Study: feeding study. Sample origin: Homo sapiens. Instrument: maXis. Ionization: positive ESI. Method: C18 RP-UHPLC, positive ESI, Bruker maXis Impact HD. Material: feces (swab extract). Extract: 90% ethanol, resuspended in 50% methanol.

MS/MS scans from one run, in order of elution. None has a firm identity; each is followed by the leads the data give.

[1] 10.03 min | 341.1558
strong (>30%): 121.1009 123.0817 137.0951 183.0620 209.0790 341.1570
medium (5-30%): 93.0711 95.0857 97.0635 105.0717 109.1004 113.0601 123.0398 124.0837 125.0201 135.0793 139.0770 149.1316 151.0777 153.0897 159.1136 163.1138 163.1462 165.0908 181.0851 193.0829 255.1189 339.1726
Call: Likely formula C15H26O7 ([M+Na]+, ion C15H26NaO7+). A better scan would help confirm this.
Peaks:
- 93.0711 C7H9+
- 95.0857 C7H11+
- 113.0601 C6H9O2+
- 121.1009 C9H13+
- 125.0201 C4H6NaO3+
- 139.0770 C8H11O2+
- 165.0908 C10H13O2+
- 183.0620 C7H12NaO4+
- 341.1570 C15H26NaO7+ (precursor)

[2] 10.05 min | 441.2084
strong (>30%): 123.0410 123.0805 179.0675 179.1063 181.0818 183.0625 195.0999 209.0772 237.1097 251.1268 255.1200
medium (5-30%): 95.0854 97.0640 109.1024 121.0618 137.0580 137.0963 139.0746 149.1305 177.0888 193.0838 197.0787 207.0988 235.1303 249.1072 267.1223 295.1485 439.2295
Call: Likely formula C20H34O9 ([M+Na]+, ion C20H34NaO9+). A better scan would help confirm this.
Peaks:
- 95.0854 C7H11+
- 109.1024 C8H13+
- 121.0618 C6H10NaO+
- 137.0963 C9H13O+
- 177.0888 C9H14NaO2+
- 179.0675 C8H12NaO3+
- 179.1063 C11H15O2+
- 183.0625 C7H12NaO4+
- 207.0988 C10H16NaO3+
- 235.1303 C12H20NaO3+
- 249.1072 C12H18NaO4+
- 295.1485 C14H24NaO5+

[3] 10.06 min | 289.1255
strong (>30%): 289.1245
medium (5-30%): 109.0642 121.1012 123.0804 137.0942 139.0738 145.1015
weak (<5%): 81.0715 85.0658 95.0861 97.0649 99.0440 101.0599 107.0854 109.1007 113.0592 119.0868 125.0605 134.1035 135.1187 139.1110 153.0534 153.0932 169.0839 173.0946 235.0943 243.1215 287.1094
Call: Mass differences fit CH2O2 to 243.1215, 3 H2O to 235.0943, C6H12O6 to 109.0642. Fragments with one fitting formula: 145.1015 C11H13+, 95.0861 C7H11+, 81.0715 C6H9+. Tentative formulas, best first: C11H22NaO7+ 0.26.

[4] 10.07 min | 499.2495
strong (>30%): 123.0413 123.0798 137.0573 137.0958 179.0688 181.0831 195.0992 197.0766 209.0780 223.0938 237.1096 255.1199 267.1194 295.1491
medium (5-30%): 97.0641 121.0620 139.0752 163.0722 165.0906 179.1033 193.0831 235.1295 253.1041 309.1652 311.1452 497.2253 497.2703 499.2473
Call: Tentative formulas, best first: C23H40NaO10+ 0.09.

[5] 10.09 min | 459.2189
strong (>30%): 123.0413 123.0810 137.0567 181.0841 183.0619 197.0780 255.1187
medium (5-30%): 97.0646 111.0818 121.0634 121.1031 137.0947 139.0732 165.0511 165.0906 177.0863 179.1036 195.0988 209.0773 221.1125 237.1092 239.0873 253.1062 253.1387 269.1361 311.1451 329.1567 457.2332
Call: Fragments with one fitting formula: 111.0818 C7H11O+.

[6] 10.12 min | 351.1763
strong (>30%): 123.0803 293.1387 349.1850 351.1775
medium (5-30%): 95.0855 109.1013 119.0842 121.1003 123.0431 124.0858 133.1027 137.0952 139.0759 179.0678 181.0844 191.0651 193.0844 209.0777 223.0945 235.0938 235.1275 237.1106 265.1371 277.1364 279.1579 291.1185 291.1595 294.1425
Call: Likely formula C17H28O6 ([M+Na]+, ion C17H28NaO6+). A better scan would help confirm this.
Peaks:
- 95.0855 C7H11+
- 109.1013 C8H13+
- 133.1027 C10H13+
- 139.0759 C8H11O2+
- 179.0678 C8H12NaO3+
- 235.0938 C11H16NaO4+
- 291.1185 C14H20NaO5+ loss of C3H8O
- 351.1775 C17H28NaO6+ (precursor)

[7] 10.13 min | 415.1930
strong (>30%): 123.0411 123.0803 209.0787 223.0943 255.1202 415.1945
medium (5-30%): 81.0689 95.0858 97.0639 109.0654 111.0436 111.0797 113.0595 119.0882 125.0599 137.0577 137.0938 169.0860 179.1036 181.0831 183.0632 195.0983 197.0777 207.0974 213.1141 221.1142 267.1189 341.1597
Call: Fragments with one fitting formula: 95.0858 C7H11+.

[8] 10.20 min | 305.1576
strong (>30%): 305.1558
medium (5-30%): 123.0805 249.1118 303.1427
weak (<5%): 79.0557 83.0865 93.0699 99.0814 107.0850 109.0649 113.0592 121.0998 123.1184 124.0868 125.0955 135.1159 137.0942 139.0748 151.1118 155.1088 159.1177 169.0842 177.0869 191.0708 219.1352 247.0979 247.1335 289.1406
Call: Mass differences fit C6H12O6 to 125.0955. Fragments with one fitting formula: 123.1184 C9H15+, 83.0865 C6H11+, 79.0557 C6H7+. Tentative formulas, best first: C14H25O7+ 0.20; C12H26NaO7+ 0.11.

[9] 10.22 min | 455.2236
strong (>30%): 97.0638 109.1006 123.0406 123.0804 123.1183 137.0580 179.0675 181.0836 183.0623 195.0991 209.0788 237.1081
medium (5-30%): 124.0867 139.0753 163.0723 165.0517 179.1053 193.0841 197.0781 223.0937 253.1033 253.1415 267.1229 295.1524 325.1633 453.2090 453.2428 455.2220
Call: Likely formula C21H36O9 ([M+Na]+, ion C21H36NaO9+). A better scan would help confirm this.
Peaks:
- 109.1006 C8H13+
- 123.1183 C9H15+
- 139.0753 C8H11O2+
- 163.0723 C8H12NaO2+
- 165.0517 C7H10NaO3+
- 179.0675 C8H12NaO3+
- 183.0623 C7H12NaO4+
- 223.0937 C10H16NaO4+
- 253.1033 C11H18NaO5+
- 455.2220 C21H36NaO9+ (precursor)

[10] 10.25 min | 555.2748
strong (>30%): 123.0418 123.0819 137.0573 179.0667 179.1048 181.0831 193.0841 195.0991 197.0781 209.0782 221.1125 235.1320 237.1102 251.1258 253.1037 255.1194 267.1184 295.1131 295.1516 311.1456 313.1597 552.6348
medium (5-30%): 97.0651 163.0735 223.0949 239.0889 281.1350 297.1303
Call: Tentative formulas, best first: C26H44NaO11+ 0.08.

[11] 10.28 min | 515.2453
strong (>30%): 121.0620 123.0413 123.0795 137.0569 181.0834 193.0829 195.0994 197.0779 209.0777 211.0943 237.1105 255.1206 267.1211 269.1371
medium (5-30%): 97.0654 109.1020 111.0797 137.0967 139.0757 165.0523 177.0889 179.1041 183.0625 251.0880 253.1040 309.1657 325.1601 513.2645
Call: Tentative composition C21H35N6O9+. The call may need more than this one scan.
Peaks:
- 97.0654 C6H9O+
- 109.1020 C8H13+
- 111.0797 C7H11O+
- 121.0620 C3H9N2O3+
- 137.0967 C9H13O+
- 139.0757 C8H11O2+

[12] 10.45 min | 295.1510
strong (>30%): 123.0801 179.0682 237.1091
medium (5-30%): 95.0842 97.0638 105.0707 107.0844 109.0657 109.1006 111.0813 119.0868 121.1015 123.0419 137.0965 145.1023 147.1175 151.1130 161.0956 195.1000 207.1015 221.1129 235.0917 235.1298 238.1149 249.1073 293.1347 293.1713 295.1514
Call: Tentative composition C14H24NaO5+. A better scan would help confirm this.
Peaks:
- 105.0707 C8H9+
- 109.0657 C7H9O+
- 109.1006 C8H13+
- 111.0813 C7H11O+
- 119.0868 C9H11+
- 121.1015 C9H13+
- 137.0965 C9H13O+
- 145.1023 C11H13+
- 147.1175 C11H15+
- 151.1130 C10H15O+
- 161.0956 C11H13O+
- 179.0682 C8H12NaO3+
- 207.1015 C12H15O3+ loss of C2H9NaO2
- 221.1129 C11H18NaO3+ loss of C3H6O2
- 235.0917 C11H16NaO4+ loss of C3H8O
- 235.1298 C12H20NaO3+ loss of C2H4O2
- 249.1073 C12H18NaO4+ loss of C2H6O
- 295.1514 C14H24NaO5+ (precursor)

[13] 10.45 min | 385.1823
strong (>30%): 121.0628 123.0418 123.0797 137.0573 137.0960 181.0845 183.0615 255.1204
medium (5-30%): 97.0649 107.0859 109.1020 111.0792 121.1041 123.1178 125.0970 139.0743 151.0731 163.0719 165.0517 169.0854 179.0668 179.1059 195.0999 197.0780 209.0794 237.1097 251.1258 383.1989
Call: Fragments with one fitting formula: 123.1178 C9H15+, 109.1020 C8H13+, 107.0859 C8H11+. Tentative formulas, best first: C17H30NaO8+ 0.13.

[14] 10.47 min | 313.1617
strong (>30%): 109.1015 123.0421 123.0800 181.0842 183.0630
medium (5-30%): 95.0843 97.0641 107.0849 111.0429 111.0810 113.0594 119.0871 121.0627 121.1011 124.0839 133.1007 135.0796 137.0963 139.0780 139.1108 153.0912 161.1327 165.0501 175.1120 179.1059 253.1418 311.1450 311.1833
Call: Tentative composition C14H26NaO6+. This ion alone may not settle the call.
Peaks:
- 97.0641 C6H9O+
- 107.0849 C8H11+
- 109.1015 C8H13+
- 111.0810 C7H11O+
- 113.0594 C6H9O2+
- 119.0871 C9H11+
- 121.0627 C6H10NaO+
- 121.1011 C9H13+
- 133.1007 C10H13+
- 137.0963 C9H13O+
- 153.0912 C9H13O2+
- 161.1327 C12H17+
- 175.1120 C12H15O+
- 183.0630 C7H12NaO4+
- 253.1418 C12H22NaO4+ loss of C2H4O2

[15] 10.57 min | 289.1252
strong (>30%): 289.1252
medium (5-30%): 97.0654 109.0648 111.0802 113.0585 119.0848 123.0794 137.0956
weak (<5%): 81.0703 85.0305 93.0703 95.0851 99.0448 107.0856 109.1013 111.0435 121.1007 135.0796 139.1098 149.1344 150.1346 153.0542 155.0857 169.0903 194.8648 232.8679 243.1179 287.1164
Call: Mass differences fit CH2O2 to 243.1179. Fragments with one fitting formula: 155.0857 C12H11+, 93.0703 C7H9+, 81.0703 C6H9+. Tentative formulas, best first: C11H22NaO7+ 0.27; C20H17O2+ 0.21.

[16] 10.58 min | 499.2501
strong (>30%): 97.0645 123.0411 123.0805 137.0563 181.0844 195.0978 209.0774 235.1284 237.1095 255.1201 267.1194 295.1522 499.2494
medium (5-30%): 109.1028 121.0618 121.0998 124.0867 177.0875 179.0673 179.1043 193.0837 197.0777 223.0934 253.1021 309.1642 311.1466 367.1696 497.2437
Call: Tentative composition C23H40NaO10+.
Peaks:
- 97.0645 C6H9O+
- 109.1028 C8H13+
- 121.0618 C6H10NaO+
- 177.0875 C9H14NaO2+
- 179.0673 C8H12NaO3+
- 179.1043 C9H16NaO2+
- 223.0934 C10H16NaO4+
- 235.1284 C12H20NaO3+
- 309.1642 C15H26NaO5+
- 367.1696 C17H28NaO7+

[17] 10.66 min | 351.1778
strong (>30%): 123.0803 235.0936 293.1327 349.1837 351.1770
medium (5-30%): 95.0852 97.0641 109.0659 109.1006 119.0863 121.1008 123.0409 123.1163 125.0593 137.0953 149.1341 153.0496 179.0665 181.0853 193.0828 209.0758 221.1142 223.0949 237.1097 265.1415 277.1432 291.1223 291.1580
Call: Likely formula C17H28O6 ([M+Na]+, ion C17H28NaO6+). A better scan would help confirm this.
Peaks:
- 95.0852 C7H11+
- 97.0641 C6H9O+
- 109.0659 C7H9O+
- 109.1006 C8H13+
- 119.0863 C9H11+
- 121.1008 C9H13+
- 123.1163 C9H15+
- 125.0593 C7H9O2+
- 149.1341 C11H17+
- 179.0665 C8H12NaO3+
- 221.1142 C11H18NaO3+
- 235.0936 C11H16NaO4+
- 291.1223 C14H20NaO5+ loss of C3H8O
- 351.1770 C17H28NaO6+ (precursor)

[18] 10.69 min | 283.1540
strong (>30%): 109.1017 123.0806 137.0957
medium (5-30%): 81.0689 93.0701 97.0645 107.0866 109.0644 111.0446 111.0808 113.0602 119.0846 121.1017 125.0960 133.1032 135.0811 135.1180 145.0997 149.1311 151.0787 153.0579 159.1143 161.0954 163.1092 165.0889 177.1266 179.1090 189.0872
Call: Likely artemisinin, CC1CCC2C(C)C(=O)OC3OC4(C)CCC1C32OO4 (C15H22O5, [M+H]+).
Peaks:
- 81.0689 C6H9+
- 93.0701 C7H9+
- 97.0645 C6H9O+
- 107.0866 C8H11+
- 109.0644 C7H9O+
- 109.1017 C8H13+
- 111.0446 C6H7O2+
- 111.0808 C7H11O+
- 113.0602 C6H9O2+
- 119.0846 C9H11+
- 121.1017 C9H13+
- 125.0960 C8H13O+
- 135.0811 C9H11O+
- 135.1180 C10H15+
- 137.0957 C9H13O+
- 145.0997 C11H13+
- 149.1311 C11H17+
- 161.0954 C11H13O+
- 177.1266 C12H17O+
Chance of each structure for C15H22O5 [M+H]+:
- artemisinin, CC1CCC2C(C)C(=O)OC3OC4(C)CCC1C32OO4 (0.71)
- CC1CCC2CC(=O)OC3(C)OC4(C)CCC1C23OO4 (0.05)
- CC1CCC23OOC(C)(O2)C2OC3(C1)C(C)C(=O)C2C (0.04)
- CC1COC2OC3(C)CCC4C(C)C(=O)CC1C24OO3 (0.03)
- none of these (0.17)

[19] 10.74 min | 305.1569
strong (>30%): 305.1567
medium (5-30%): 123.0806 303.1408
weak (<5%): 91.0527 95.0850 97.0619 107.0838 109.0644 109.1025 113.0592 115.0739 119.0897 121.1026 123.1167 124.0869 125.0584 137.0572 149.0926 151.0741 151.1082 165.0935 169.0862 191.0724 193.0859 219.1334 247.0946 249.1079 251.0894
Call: Fragments with one fitting formula: 121.1026 C9H13+, 109.1025 C8H13+. Tentative formulas, best first: C12H26NaO7+ 0.21.
